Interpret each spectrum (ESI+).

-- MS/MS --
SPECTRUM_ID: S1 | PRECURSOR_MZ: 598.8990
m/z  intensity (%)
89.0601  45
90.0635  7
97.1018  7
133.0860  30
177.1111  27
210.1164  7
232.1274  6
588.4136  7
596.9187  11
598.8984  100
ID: Small ions: 97.1018 C7H13+, 89.0601 C4H9O2+. Retention time: 760 s.

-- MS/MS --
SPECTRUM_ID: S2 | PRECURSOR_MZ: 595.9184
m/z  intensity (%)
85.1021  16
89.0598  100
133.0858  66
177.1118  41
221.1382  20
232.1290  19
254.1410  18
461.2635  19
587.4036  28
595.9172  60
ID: Small ions: 89.0598 C4H9O2+, 85.1021 C6H13+. Retention time: 759 s.

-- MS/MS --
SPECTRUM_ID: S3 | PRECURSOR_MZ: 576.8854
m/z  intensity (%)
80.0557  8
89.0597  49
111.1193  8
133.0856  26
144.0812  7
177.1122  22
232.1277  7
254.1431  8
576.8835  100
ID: Small ions: 144.0812 C10H10N+, 89.0597 C4H9O2+. Retention time: 762 s.

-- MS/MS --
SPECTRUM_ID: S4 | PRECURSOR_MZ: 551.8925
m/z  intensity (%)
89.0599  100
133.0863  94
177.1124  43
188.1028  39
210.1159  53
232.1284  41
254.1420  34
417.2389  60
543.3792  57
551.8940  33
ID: Small ions: 133.0863 C6H13O3+, 89.0599 C4H9O2+. Retention time: 764 s.

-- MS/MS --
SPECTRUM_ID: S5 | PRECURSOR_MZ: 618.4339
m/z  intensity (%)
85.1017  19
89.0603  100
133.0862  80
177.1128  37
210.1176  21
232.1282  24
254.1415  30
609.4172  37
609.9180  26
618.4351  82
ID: Small ions: 133.0862 C6H13O3+, 89.0603 C4H9O2+, 85.1017 C6H13+. Retention time: 760 s.

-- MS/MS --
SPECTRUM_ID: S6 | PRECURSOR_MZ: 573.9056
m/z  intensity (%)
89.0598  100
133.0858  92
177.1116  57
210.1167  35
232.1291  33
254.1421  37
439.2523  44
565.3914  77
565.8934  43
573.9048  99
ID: Small ions: 89.0598 C4H9O2+. Retention time: 762 s.

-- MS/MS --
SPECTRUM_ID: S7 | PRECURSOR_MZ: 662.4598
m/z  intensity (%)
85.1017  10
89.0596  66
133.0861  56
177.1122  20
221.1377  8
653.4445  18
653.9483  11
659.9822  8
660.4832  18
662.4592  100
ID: Small ions: 89.0596 C4H9O2+, 85.1017 C6H13+. Retention time: 754 s.

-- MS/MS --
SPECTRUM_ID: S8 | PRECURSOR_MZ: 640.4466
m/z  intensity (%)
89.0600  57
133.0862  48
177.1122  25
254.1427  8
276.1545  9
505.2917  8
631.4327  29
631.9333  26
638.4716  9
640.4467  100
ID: Small ions: 133.0862 C6H13O3+, 89.0600 C4H9O2+. Retention time: 756 s.

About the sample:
Mass spectrometer: ESI-qQTOF Impact II
Medium: A1 medium
Extract: ethyl acetate crude extract
Method: positive mode LC-MS/MS
Run type: medium control
Study: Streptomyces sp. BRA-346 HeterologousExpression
